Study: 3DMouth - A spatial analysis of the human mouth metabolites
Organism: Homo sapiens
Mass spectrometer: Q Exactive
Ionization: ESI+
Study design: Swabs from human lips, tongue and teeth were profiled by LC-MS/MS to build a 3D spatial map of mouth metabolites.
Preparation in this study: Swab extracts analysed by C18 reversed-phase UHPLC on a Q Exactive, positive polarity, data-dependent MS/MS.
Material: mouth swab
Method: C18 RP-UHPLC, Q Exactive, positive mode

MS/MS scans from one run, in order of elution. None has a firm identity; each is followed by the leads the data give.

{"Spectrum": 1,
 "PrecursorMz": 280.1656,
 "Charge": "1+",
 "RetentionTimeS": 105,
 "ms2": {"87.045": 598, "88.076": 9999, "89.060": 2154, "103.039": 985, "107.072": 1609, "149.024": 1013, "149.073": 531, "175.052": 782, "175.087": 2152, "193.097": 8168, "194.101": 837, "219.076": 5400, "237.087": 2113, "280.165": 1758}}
Ion formula probably C14H22N3O3+.
Peak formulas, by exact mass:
- 280.165 = C14H22N3O3+ precursor
- 193.097 = C10H13N2O2+ (C4H9NO lost)
- 175.087 = C10H11N2O+
- 149.073 = C8H9N2O+
- 149.024 = C8H5O3+
- 107.072 = C4H11O3+
- 103.039 = C4H7O3+
- 88.076 = C4H10NO+
- 87.045 = C4H7O2+

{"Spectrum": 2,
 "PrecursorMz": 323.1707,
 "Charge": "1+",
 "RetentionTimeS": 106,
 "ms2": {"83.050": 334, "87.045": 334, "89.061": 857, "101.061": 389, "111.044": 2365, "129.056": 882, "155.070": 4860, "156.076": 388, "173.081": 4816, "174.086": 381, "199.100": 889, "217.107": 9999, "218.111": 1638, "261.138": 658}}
Likely bis[2-(2-hydroxyethoxy)ethyl] hexanedioate, O=C(CCCCC(=O)OCCOCCO)OCCOCCO (C14H26O8, [M+H]+). Class: Fatty Acyls.
Ranked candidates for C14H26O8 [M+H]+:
- 0.74 bis[2-(2-hydroxyethoxy)ethyl] hexanedioate, O=C(CCCCC(=O)OCCOCCO)OCCOCCO
- 0.26 something else
Peak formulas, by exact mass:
- 217.107 = C10H17O5+ (*C(=O)CCCCC(=O)OCCOCCO)
- 173.081 = C8H13O4+
- 129.056 = C6H9O3+
- 111.044 = C6H7O2+
- 89.061 = C4H9O2+ (*CCOCCO)

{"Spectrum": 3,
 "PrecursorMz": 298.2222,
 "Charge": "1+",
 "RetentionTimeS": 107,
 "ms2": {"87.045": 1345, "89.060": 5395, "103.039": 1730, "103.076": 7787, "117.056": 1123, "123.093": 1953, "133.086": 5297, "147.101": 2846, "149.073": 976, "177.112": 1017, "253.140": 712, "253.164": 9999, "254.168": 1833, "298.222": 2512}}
Ion formula probably C13H32NO6+.
Peak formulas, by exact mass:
- 298.222 = C13H32NO6+ precursor
- 253.164 = C11H25O6+ (C2H7N lost)
- 147.101 = C7H15O3+
- 117.056 = C5H9O3+
- 103.076 = C5H11O2+
- 103.039 = C4H7O3+
- 89.060 = C4H9O2+
- 87.045 = C4H7O2+

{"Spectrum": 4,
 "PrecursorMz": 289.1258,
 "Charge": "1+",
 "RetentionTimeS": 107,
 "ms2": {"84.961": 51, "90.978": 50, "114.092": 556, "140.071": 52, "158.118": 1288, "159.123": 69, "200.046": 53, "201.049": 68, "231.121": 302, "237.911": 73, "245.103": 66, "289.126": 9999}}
Composition C11H22NaO7+; not identified further. This ion alone may not settle the call.

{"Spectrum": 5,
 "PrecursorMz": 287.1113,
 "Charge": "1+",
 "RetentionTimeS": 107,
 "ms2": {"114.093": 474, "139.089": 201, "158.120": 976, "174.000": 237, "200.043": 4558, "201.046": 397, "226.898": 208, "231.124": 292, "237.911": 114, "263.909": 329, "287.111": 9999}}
Likely formula C12H16N4O3 ([M+Na]+, ion C12H16N4NaO3+). This ion alone may not settle the call.
Peak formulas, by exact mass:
- 287.111 = C12H16N4NaO3+ precursor
- 200.043 = C8H7N3NaO2+ (C4H9NO lost)
- 139.089 = C7H11N2O+
- 114.093 = C6H12NO+

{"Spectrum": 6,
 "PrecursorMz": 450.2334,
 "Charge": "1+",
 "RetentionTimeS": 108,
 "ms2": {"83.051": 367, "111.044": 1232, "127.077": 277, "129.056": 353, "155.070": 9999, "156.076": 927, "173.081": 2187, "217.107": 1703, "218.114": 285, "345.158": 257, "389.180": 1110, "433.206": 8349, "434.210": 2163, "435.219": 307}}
Likely 1,4,7,14,17,20-hexaoxacyclohexacosane-8,13,21,26-tetrone, O=C1CCCCC(=O)OCCOCCOC(=O)CCCCC(=O)OCCOCCO1 (C20H32O10, [M+NH4]+). Class: Carboxylic acids and derivatives.
Ranked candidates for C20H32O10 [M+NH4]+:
- 0.74 1,4,7,14,17,20-hexaoxacyclohexacosane-8,13,21,26-tetrone, O=C1CCCCC(=O)OCCOCCOC(=O)CCCCC(=O)OCCOCCO1
- 0.26 something else
Peak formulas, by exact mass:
- 433.206 = C20H33O10+ (NH3 lost)
- 389.180 = C18H29O9+ (C2H7NO lost)
- 217.107 = C10H17O5+
- 173.081 = C8H13O4+
- 111.044 = C6H7O2+

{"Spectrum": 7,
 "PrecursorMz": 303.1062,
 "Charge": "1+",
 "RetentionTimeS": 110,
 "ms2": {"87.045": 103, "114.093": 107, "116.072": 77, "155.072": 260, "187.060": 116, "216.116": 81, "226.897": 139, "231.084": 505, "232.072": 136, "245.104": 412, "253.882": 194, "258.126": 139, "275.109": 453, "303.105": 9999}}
Ion formula probably C11H20NaO8+. This ion alone may not settle the call.
Peak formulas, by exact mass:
- 303.105 = C11H20NaO8+ precursor
- 275.109 = C10H20NaO7+ (CO lost)
- 245.104 = C11H17O6+ (H3NaO2 lost)
- 87.045 = C4H7O2+

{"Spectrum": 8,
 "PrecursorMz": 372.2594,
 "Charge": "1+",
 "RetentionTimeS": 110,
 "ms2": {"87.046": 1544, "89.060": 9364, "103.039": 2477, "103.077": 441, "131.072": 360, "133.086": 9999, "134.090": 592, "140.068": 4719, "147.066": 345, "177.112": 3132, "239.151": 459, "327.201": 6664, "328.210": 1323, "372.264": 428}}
Likely formula C16H34O8 ([M+NH4]+, ion C16H38NO8+). Class: Organooxygen compounds. A better scan would help confirm this.
Ranked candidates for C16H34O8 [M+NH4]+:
- 0.16 CCOCCOCCOCCOCCOCCOCCOCCO
- 0.84 something else
Peak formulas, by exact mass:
- 372.264 = C16H38NO8+ precursor
- 327.201 = C14H31O8+ (C2H7N lost)
- 239.151 = C10H23O6+
- 177.112 = C8H17O4+
- 103.077 = C5H11O2+
- 103.039 = C4H7O3+
- 89.060 = C4H9O2+
- 87.046 = C4H7O2+
